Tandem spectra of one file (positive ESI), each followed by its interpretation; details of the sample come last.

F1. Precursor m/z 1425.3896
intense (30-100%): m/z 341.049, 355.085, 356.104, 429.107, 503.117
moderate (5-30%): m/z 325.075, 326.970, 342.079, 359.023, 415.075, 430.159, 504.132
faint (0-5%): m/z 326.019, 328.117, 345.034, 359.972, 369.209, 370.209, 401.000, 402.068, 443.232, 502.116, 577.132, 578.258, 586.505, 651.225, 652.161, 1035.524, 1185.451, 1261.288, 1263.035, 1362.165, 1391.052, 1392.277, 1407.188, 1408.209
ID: Likely siloxane background ion. This scan alone may not settle the call. RT 26.7 min.

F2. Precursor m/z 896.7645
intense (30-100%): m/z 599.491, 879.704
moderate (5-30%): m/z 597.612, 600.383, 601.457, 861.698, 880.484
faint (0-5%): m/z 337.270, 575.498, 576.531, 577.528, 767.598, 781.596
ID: Best ion formula, uncertain: C57H102NO6+. Some main peaks are unassigned, so the spectrum may be mixed. RT 26.7 min.

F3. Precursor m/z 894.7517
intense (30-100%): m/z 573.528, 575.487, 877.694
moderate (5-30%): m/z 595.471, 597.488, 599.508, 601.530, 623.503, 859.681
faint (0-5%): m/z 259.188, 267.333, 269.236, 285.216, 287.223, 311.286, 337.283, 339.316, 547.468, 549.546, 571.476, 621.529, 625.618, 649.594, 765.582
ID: The ion is C57H100NO6+. RT 26.6 min.

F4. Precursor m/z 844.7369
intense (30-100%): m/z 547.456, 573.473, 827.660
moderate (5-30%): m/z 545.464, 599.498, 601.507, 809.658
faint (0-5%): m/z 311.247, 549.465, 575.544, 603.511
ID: Best ion formula, uncertain: C53H98NO6+. RT 26.6 min.

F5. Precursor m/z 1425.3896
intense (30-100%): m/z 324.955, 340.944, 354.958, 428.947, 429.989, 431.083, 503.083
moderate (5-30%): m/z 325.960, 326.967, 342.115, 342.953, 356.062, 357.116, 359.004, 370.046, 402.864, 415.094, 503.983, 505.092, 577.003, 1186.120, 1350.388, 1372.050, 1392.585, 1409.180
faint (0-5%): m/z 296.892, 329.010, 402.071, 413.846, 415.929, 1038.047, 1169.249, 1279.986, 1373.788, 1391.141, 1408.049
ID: Likely siloxane background ion. This scan alone may not settle the call. RT 26.7 min.

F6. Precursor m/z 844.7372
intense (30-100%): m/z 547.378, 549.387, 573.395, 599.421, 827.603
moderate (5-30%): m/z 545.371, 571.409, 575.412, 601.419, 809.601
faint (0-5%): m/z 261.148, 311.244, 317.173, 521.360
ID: Best ion formula, uncertain: C53H98NO6+. Some main peaks are unassigned, so the spectrum may be mixed. RT 26.7 min.

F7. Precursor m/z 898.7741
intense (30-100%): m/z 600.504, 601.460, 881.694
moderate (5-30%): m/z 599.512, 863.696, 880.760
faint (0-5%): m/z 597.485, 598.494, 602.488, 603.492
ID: The ion is C57H102NO6+. What was isolated is the M+2 isotope of that ion. RT 26.8 min.

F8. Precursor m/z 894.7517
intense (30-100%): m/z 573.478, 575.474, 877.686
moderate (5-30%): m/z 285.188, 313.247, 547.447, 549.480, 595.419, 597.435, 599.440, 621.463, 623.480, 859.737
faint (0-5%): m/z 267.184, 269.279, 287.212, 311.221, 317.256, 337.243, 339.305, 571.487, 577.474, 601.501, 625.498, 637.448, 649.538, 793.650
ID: The ion is C57H100NO6+. RT 26.7 min.

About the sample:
MS platform: LTQ Velos ETD
Method: LC-MS/MS lipidomics positive mode
Run type: pooled QC
Data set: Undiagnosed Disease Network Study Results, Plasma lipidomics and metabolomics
